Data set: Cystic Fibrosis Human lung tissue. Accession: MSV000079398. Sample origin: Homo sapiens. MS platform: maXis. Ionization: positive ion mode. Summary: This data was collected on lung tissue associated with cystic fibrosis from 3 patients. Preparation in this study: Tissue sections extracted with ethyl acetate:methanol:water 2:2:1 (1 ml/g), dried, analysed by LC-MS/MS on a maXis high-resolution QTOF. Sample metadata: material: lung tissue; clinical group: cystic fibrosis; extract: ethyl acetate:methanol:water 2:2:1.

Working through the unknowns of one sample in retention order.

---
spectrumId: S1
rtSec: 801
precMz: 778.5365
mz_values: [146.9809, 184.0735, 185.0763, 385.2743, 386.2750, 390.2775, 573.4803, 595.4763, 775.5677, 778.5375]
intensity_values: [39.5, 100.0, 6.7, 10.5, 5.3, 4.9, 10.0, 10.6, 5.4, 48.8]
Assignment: Ion C44H77NO8P+, likely [M+H]+ of C44H76NO8P; structure open. (p = 0.81).
Annotated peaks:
385.2743: C25H37O3+
778.5375: precursor

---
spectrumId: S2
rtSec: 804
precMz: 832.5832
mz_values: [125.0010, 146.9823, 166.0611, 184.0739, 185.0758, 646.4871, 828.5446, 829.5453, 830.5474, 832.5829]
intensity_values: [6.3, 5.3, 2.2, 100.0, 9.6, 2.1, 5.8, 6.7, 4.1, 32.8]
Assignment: Ion formula probably C46H84NNaO8P+. Another ion of the same compound would help confirm this. (p = 0.79)

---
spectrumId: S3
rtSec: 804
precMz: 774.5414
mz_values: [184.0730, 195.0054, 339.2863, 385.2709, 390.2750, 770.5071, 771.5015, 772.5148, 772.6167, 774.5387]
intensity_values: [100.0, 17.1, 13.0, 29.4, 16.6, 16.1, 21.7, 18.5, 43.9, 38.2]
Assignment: Ion formula probably C45H77NO7P+. Class: Glycerophospholipids. (p = 0.80).
Annotated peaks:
195.0054: C5H8O6P+
390.2750: C20H41NO4P+
774.5387: precursor

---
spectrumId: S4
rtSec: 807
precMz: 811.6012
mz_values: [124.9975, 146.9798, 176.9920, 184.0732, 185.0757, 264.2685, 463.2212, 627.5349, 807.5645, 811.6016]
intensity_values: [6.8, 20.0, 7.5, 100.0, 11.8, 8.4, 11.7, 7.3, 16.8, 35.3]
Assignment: Likely the lipid PC 38:4 (C46H84NO8P, [M+H]+). The selected precursor is its M+1 isotope peak. (p = 0.70)

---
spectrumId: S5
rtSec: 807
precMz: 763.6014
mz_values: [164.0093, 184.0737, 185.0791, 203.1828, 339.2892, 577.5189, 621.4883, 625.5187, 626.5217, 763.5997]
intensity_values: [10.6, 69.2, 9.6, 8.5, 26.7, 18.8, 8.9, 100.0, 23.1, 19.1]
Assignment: Not annotated.

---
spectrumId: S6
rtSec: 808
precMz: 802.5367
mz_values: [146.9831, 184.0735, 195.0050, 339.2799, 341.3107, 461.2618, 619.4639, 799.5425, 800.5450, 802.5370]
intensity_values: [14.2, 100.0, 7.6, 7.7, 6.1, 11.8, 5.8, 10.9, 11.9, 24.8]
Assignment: Likely the lipid PC 38:8 (C46H76NO8P, [M+H]+). A better scan would help confirm this. (p = 0.74).
Annotated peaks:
195.0050: C5H8O6P+
802.5370: precursor

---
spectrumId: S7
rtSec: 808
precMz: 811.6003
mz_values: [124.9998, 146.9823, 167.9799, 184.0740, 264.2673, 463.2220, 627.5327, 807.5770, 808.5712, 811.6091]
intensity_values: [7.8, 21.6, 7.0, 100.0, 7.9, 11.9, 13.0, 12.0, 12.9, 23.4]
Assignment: Tentatively the lipid PC 38:4 (C46H84NO8P, [M+H]+). The selected precursor is its M+1 isotope peak. (p = 0.56)

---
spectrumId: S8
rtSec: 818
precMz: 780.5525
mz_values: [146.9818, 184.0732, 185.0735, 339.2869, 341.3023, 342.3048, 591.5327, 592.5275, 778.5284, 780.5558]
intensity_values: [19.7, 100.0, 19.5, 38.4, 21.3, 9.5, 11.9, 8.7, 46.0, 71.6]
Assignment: Ion C44H79NO8P+, likely [M+H]+ of C44H78NO8P; structure open. Class: Glycerophospholipids. (p = 0.92).
Annotated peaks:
339.2869: C21H39O3+
341.3023: C21H41O3+
591.5327: C38H71O4+
592.5275: C37H70NO4+
780.5558: precursor
